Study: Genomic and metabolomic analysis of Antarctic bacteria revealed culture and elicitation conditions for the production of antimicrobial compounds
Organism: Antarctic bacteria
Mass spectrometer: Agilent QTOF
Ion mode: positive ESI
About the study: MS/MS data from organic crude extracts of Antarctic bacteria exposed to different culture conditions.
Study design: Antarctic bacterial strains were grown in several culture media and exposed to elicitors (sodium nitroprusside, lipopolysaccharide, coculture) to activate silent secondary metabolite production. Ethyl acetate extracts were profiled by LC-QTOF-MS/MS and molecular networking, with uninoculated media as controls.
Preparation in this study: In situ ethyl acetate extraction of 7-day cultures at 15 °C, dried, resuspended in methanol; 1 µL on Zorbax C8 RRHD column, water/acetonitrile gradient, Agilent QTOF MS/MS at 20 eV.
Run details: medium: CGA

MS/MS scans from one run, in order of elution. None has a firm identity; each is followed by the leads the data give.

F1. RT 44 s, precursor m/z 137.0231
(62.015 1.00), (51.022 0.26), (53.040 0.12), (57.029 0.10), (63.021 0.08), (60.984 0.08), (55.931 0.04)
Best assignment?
The ion is C7H5O3+. This scan alone may not settle the call.
Peak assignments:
- 63.021 C5H3+ loss of C2H2O3
- 53.040 C4H5+ loss of C3O3
- 51.022 C4H3+ loss of C3H2O3

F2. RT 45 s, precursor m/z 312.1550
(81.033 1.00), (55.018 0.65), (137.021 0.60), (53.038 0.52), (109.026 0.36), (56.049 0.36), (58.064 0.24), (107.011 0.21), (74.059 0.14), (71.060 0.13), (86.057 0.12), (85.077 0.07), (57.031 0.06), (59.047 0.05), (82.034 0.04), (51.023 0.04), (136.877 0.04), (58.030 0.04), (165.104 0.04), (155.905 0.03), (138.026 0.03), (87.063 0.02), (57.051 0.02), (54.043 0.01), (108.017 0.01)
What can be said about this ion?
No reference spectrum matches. Candidate ion formulas, none certain: C15H18N7O+ (85% of fragment height). Small ions: 74.059 C3H8NO+, 71.060 C3H7N2+, 58.064 C3H8N+, 56.049 C3H6N+, 55.018 C3H3O+.

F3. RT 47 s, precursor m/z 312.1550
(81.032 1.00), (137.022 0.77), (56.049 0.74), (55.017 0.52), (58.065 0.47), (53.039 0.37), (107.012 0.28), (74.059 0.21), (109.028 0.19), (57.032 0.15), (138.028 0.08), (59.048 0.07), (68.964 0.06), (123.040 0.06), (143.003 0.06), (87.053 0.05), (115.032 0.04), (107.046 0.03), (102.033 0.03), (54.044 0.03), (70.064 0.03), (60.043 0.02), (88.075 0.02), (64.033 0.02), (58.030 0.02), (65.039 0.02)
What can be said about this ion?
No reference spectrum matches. Candidate ion formulas, none certain: C14H22N3O5+ (88% of fragment height). Small ions: 74.059 C3H8NO+, 59.048 C3H7O+, 58.065 C3H8N+, 57.032 C3H5O+, 56.049 C3H6N+, 55.017 C3H3O+, 53.039 C4H5+.

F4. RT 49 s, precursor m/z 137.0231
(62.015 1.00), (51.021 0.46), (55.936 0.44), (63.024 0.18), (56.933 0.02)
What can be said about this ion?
C7H5O3+; most likely C7H4O3 as [M+H]+. No structure assigned. This scan alone may not settle the call.
Peak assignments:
- 63.024 C5H3+ loss of C2H2O3
Possible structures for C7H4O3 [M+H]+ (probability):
- 2,3-dihydroxybicyclo[4.1.0]hepta-1(6),2,4-trien-7-one, O=c1c2ccc(O)c(O)c12, p=8%
- O=C1Oc2cccc(O)c21 (in silico), p=6%
- 1,2-benzodioxol-3-one, O=c1ooc2ccccc12, p=5%
- 2,5-dihydroxybicyclo[4.1.0]hepta-1,3,5-trien-7-one, O=c1c2c(O)ccc(O)c12, p=5%
- not listed, p=76%

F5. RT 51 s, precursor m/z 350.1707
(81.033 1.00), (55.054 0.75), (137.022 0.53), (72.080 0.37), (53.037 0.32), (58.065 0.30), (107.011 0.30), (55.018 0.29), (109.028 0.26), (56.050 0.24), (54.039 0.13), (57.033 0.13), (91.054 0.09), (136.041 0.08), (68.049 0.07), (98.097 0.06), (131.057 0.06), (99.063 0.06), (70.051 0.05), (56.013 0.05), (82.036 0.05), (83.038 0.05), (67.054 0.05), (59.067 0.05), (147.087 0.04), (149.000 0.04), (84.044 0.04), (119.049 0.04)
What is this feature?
Tentative composition C17H24N3O5+. This ion alone may not settle the call.
Peak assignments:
- 137.022 C7H5O3+
- 109.028 C6H5O2+
- 98.097 C6H12N+
- 91.054 C7H7+
- 81.033 C5H5O+
- 72.080 C4H10N+
- 68.049 C4H6N+
- 67.054 C5H7+
- 58.065 C3H8N+
- 57.033 C3H5O+
- 56.050 C3H6N+
- 56.013 C2H2NO+
- 55.054 C4H7+
- 55.018 C3H3O+
- 53.037 C4H5+

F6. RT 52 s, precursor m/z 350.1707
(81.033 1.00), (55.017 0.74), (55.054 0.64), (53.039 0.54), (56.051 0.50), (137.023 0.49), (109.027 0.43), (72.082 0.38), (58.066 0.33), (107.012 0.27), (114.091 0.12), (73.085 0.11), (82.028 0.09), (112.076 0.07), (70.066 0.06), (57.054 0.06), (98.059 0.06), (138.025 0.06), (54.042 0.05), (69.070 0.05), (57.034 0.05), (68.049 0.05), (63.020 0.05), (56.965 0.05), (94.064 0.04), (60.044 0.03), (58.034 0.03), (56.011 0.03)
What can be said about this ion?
Tentative composition C17H24N3O5+. This ion alone may not settle the call.
Peak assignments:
- 137.023 C7H5O3+
- 114.091 C6H12NO+
- 112.076 C6H10NO+
- 109.027 C6H5O2+
- 98.059 C5H8NO+
- 94.064 C6H8N+
- 82.028 C4H4NO+
- 81.033 C5H5O+
- 72.082 C4H10N+
- 70.066 C4H8N+
- 69.070 C5H9+
- 68.049 C4H6N+
- 58.066 C3H8N+
- 57.034 C3H5O+
- 56.051 C3H6N+
- 55.054 C4H7+
- 55.017 C3H3O+
- 53.039 C4H5+

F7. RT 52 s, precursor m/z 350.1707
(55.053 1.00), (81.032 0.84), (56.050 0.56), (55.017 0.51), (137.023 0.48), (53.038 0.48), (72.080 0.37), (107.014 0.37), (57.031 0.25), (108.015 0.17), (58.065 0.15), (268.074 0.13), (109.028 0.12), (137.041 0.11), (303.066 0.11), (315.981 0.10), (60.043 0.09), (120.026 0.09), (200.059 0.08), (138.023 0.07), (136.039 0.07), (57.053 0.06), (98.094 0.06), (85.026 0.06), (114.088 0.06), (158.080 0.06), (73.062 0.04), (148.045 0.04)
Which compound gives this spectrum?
Tentative composition C17H24N3O5+. This ion alone may not settle the call.
Peak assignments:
- 158.080 C7H12NO3+
- 137.023 C7H5O3+
- 136.039 C7H6NO2+
- 109.028 C6H5O2+
- 98.094 C6H12N+
- 81.032 C5H5O+
- 72.080 C4H10N+
- 60.043 C2H6NO+
- 58.065 C3H8N+
- 56.050 C3H6N+
- 55.053 C4H7+
- 55.017 C3H3O+
- 53.038 C4H5+

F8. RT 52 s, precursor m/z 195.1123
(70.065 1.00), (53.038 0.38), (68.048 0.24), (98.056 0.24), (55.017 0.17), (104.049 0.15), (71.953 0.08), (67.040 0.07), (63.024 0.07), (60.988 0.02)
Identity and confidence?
[M+H]+ of C10H14N2O2; probably O=C1C2CCCN2C(=O)C2CCCN12 or a near isomer.
Peak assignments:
- 104.049 C7H6N+ loss of C3H9NO2
- 70.065 C4H8N+
- 68.048 C4H6N+
- 63.024 C5H3+
- 55.017 C3H3O+
- 53.038 C4H5+
Possible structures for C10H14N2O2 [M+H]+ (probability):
- O=C1C2CCCN2C(=O)C2CCCN12, p=71%
- C=CCC1NC(=O)C2CCCN2C1=O, p=5%
- not listed, p=24%

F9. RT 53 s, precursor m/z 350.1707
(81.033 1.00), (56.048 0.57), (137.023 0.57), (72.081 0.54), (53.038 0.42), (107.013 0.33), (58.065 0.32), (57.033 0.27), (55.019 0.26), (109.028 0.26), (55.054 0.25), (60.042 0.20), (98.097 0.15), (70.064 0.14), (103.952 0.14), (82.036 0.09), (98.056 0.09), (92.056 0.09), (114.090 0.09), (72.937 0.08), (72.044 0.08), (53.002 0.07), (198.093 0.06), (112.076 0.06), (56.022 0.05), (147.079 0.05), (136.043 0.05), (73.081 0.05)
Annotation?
Tentative composition C17H24N3O5+. This ion alone may not settle the call.
Peak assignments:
- 137.023 C7H5O3+
- 114.090 C6H12NO+
- 112.076 C6H10NO+
- 109.028 C6H5O2+
- 98.097 C6H12N+
- 81.033 C5H5O+
- 72.081 C4H10N+
- 72.044 C3H6NO+
- 70.064 C4H8N+
- 58.065 C3H8N+
- 57.033 C3H5O+
- 56.048 C3H6N+
- 55.054 C4H7+
- 55.019 C3H3O+
- 53.038 C4H5+
- 53.002 C3HO+

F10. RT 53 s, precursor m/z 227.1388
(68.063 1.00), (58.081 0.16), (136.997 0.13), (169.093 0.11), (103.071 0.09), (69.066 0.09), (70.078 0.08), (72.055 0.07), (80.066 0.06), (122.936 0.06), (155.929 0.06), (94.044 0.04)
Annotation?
Tentative composition C11H19N2O3+. This scan alone may not settle the call.

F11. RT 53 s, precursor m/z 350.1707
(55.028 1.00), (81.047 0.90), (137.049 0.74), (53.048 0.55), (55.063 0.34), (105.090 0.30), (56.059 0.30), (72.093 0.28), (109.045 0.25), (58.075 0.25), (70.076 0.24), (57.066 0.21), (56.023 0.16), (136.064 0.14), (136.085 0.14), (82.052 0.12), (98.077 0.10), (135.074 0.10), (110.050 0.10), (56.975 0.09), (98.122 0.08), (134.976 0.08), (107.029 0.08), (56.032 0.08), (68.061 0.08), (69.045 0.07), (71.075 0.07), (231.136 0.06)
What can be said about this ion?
Tentative composition C17H24N3O5+. This ion alone may not settle the call.

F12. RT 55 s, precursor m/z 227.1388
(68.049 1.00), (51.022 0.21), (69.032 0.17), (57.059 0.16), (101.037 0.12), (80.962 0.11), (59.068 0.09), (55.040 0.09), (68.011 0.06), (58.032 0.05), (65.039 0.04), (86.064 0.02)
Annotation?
C11H19N2O3+; most likely C11H18N2O3 as [M+H]+. No structure assigned. This scan alone may not settle the call.
Peak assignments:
- 101.037 C8H5+
- 69.032 C4H5O+
- 68.049 C4H6N+
- 65.039 C5H5+
- 51.022 C4H3+

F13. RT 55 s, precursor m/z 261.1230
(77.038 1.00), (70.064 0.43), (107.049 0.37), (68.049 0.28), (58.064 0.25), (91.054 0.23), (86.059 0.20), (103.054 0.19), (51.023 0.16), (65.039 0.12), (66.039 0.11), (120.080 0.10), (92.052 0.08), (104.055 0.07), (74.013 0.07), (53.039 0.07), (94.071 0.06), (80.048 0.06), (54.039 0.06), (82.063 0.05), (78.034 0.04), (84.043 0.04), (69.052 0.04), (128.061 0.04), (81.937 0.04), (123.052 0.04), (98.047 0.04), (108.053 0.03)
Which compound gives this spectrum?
[M+H]+ of C14H16N2O3; a weak lead is cyclo(tyrosyl-prolyl), O=C1NC(Cc2ccc(O)cc2)C(=O)N2CCCC12 or something close to it. Likely class: Carboxylic acids and derivatives.
Peak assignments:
- 120.080 C8H10N+
- 107.049 C7H7O+
- 103.054 C8H7+
- 91.054 C7H7+
- 86.059 C4H8NO+
- 84.043 C4H6NO+
- 80.048 C5H6N+
- 78.034 C5H4N+
- 77.038 C6H5+
- 70.064 C4H8N+
- 68.049 C4H6N+
- 65.039 C5H5+
- 58.064 C3H8N+
- 53.039 C4H5+
- 51.023 C4H3+
Possible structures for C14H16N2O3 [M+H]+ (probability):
- cyclo(tyrosyl-prolyl), O=C1NC(Cc2ccc(O)cc2)C(=O)N2CCCC12, p=63%
- O=C1C2CCCN2C(=O)C(Cc2ccccc2)N1O (in silico), p=3%
- not listed, p=34%

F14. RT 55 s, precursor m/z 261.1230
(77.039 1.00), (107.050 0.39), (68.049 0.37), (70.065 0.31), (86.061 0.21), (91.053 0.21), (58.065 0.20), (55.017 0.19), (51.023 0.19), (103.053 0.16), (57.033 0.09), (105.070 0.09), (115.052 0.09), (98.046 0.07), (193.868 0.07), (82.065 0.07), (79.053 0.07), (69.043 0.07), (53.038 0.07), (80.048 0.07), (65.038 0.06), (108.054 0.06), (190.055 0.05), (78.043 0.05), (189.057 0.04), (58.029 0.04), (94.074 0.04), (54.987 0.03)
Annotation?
[M+H]+ of C14H16N2O3; a weak lead is cyclo(tyrosyl-prolyl), O=C1NC(Cc2ccc(O)cc2)C(=O)N2CCCC12 or something close to it. Likely class: Carboxylic acids and derivatives.
Peak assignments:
- 107.050 C7H7O+
- 105.070 C8H9+
- 103.053 C8H7+
- 91.053 C7H7+
- 86.061 C4H8NO+
- 82.065 C5H8N+
- 79.053 C6H7+
- 77.039 C6H5+
- 70.065 C4H8N+
- 69.043 C3H5N2+
- 68.049 C4H6N+
- 65.038 C5H5+
- 58.065 C3H8N+
- 58.029 C2H4NO+
- 57.033 C3H5O+
- 55.017 C3H3O+
- 53.038 C4H5+
- 51.023 C4H3+
Possible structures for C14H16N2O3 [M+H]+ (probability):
- cyclo(tyrosyl-prolyl), O=C1NC(Cc2ccc(O)cc2)C(=O)N2CCCC12, p=63%
- O=C1C2CCCN2C(=O)C(Cc2ccccc2)N1O (in silico), p=3%
- not listed, p=34%

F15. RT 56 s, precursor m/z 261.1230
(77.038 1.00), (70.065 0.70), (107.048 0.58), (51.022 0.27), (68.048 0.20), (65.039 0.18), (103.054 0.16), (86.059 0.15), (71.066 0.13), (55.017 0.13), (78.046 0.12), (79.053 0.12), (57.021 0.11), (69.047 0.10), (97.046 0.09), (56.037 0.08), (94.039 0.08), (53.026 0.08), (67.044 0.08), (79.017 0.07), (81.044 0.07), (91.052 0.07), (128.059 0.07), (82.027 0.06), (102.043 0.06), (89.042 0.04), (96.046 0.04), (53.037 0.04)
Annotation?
[M+H]+ of C14H16N2O3; a weak lead is cyclo(tyrosyl-prolyl), O=C1NC(Cc2ccc(O)cc2)C(=O)N2CCCC12 or something close to it. Likely class: Carboxylic acids and derivatives.
Peak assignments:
- 107.048 C7H7O+
- 103.054 C8H7+
- 86.059 C4H8NO+
- 82.027 C4H4NO+
- 81.044 C4H5N2+
- 79.053 C6H7+
- 79.017 C5H3O+
- 77.038 C6H5+
- 70.065 C4H8N+
- 68.048 C4H6N+
- 65.039 C5H5+
- 55.017 C3H3O+
- 53.037 C4H5+
- 51.022 C4H3+
Possible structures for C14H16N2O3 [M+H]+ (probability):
- cyclo(tyrosyl-prolyl), O=C1NC(Cc2ccc(O)cc2)C(=O)N2CCCC12, p=62%
- O=C1C2CCCN2C(=O)C(Cc2ccccc2)N1O (in silico), p=3%
- not listed, p=35%

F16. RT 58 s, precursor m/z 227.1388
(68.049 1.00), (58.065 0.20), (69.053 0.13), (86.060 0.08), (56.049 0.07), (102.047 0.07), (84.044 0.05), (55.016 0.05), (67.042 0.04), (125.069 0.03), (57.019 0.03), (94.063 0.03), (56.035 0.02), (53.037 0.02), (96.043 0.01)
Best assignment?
[M+H]+ of C11H18N2O3; a weak lead is cyclo(L-Leu-L-4-Hyp), CC(C)CC1NC(=O)C2CC(O)CN2C1=O or something close to it. Likely class: Carboxylic acids and derivatives.
Peak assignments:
- 86.060 C4H8NO+
- 84.044 C4H6NO+
- 68.049 C4H6N+
- 58.065 C3H8N+
- 56.049 C3H6N+
Possible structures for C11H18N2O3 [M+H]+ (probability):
- cyclo(L-Leu-L-4-Hyp), CC(C)CC1NC(=O)C2CC(O)CN2C1=O, p=22%
- CC(C)CC1NC(=O)C2C(O)CCN2C1=O, p=6%
- CCC(C)C1NC(=O)C2CC(O)CN2C1=O, p=4%
- CCC(C)C1NC(=O)C2C(O)CCN2C1=O, p=4%
- not listed, p=64%

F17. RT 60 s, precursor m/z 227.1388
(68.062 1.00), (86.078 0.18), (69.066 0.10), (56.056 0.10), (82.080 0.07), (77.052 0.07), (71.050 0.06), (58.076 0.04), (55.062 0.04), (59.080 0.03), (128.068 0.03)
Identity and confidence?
C11H19N2O3+; most likely C11H18N2O3 as [M+H]+. No structure assigned. This scan alone may not settle the call.
Peak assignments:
- 71.050 C4H7O+

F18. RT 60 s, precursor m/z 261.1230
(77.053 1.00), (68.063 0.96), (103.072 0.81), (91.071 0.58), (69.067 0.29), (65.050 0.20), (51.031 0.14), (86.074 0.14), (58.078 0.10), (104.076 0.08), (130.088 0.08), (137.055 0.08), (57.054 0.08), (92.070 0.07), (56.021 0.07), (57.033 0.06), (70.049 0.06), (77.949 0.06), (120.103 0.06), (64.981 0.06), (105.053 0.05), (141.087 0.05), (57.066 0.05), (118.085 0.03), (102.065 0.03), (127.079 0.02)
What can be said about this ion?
The ion is C14H17N2O3+. This scan alone may not settle the call. Much of the strong signal is not assigned to this ion.

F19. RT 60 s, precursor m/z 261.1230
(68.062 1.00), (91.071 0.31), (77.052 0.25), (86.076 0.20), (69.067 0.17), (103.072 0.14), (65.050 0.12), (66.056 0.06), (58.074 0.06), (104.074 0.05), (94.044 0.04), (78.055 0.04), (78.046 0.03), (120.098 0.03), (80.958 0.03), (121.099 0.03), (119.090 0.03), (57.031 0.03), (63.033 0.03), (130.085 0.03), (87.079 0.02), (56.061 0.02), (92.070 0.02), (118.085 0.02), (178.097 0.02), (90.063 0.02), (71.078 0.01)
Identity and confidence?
The ion is C14H17N2O3+. This scan alone may not settle the call.
